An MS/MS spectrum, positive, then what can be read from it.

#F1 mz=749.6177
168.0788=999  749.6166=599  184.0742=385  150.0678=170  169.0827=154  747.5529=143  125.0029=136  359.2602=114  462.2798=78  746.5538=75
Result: Tentatively the lipid PC O-33:1 (C41H82NO7P, [M+NH4]+). (p = 0.58). It comes off at 520 s.
Annotated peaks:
- 749.6166 = C41H86N2O7P+ precursor
- 184.0742 = C5H15NO4P+
- 168.0788 = C5H15NO3P+

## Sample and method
Organism or sample type: Tunicata
Mass spectrometer: Bruker Maxis qTOF
Preparation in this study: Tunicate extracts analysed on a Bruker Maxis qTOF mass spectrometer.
Method: Bruker Maxis qTOF
Material: tunicate extract
Setting: South Africa marine collection
Project: South African Tunicate Collection
Keywords: Tunicates
